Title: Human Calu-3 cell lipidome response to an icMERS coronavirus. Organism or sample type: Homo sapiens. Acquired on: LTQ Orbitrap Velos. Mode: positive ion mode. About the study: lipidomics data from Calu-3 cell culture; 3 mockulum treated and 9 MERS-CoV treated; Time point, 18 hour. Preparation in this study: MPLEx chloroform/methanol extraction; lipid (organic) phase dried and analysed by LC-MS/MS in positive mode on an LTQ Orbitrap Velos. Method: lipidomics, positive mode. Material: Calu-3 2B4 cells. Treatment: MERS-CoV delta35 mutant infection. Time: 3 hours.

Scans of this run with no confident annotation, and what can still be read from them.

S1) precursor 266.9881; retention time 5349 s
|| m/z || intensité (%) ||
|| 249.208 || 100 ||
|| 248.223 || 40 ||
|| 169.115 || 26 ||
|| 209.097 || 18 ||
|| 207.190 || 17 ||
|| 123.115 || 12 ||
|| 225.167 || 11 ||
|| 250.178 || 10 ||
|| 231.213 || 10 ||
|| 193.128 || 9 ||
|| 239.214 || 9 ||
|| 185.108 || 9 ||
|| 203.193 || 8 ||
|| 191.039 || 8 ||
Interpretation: Reads as inorganic or metal-containing ion. A better scan would help confirm this. Confidence 0.78.

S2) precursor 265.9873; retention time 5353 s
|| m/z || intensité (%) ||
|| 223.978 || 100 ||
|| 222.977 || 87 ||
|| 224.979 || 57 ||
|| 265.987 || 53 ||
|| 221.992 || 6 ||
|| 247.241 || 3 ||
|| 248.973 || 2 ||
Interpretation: Reads as inorganic or metal-containing ion. Confidence 0.80.

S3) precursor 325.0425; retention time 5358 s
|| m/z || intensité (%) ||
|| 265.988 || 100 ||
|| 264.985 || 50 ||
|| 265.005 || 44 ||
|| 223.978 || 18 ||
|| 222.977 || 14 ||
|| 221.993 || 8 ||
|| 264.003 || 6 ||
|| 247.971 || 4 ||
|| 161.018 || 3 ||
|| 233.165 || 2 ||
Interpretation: Reads as calcium adduct ion (CaC16H15NO2S+). Confidence 0.63.

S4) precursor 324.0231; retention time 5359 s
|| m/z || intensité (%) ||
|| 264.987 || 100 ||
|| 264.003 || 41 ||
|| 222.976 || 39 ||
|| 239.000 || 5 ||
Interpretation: Mass differences fit C2H4O2 to 264.003. Candidate ion formulas, none certain: C8H16KNO8P+ (81% of fragment height). If right, neutral C8H16NO8P, [M+K]+. Assuming C8H16KNO8P+: peaks explained: 264.987 C6H11KO7P+, 264.003 C6H12KNO6P+, 222.976 C4H9KO6P+. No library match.

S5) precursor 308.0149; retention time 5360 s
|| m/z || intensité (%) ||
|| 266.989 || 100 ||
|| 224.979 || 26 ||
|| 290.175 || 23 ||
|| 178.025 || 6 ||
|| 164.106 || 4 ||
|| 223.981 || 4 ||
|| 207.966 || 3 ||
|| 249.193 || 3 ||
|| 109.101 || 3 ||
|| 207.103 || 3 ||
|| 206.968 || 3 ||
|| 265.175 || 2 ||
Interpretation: Candidate ion formulas, none certain: C9H11NO9P+ (50% of fragment height). If right, neutral C9H10NO9P, [M+H]+. Assuming C9H11NO9P+: main product ions: 266.989 C7H8O9P+, 224.979 C5H6O8P+, 178.025 C5H9NO4P+. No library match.

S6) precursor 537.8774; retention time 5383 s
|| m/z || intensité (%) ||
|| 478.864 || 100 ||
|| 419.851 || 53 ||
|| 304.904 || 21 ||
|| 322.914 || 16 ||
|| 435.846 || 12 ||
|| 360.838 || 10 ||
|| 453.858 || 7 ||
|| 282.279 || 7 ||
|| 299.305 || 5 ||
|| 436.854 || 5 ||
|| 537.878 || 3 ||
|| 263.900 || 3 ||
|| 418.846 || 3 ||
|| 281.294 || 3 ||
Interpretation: Reads as inorganic or metal-containing ion. Confidence 0.80.

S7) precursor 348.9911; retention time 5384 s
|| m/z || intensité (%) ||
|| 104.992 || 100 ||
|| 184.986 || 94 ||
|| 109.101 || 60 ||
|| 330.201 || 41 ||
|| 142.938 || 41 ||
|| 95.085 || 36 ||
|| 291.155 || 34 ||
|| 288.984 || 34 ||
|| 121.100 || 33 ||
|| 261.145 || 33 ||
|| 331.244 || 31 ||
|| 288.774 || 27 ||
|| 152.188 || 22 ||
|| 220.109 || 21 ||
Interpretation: Small ions: 121.100 C9H13+, 109.101 C8H13+, 95.085 C7H11+. No confident formula. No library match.

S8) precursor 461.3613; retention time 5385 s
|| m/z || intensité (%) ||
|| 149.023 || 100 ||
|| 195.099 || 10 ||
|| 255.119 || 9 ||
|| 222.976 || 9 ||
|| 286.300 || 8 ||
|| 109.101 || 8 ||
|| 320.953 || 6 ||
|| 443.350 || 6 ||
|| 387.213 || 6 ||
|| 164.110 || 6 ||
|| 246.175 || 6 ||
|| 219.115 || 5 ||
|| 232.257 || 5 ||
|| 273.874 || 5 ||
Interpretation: Best ion formula, uncertain: C29H49O4+. A better scan would help confirm this. Confidence 0.83.
Peaks:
109.101 = C8H13+
149.023 = C8H5O3+
443.350 = C29H47O3+ loss of H2O

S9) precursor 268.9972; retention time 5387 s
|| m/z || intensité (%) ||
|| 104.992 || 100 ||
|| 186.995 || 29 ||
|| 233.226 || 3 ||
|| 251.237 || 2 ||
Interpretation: Reads as salt cluster ion (C6H9O6Na4+). Confidence 0.97.

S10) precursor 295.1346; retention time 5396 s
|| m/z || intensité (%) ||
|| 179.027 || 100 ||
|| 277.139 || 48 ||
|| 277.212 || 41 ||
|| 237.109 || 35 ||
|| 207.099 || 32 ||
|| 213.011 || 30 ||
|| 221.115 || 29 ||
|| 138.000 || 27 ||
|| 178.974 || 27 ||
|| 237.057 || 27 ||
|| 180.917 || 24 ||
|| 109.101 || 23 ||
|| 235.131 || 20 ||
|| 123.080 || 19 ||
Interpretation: Small ions: 123.080 C8H11O+, 109.101 C8H13+. No confident formula. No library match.

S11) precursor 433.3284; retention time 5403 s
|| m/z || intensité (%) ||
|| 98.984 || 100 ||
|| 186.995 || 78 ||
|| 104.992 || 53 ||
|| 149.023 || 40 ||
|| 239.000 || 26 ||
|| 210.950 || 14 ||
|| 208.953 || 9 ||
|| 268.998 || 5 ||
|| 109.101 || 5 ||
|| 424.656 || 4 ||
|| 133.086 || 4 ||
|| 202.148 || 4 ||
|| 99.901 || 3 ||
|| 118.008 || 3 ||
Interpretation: Best ion formula, uncertain: C27H45O4+. A better scan would help confirm this. Some main peaks are unassigned, so the spectrum may be mixed.
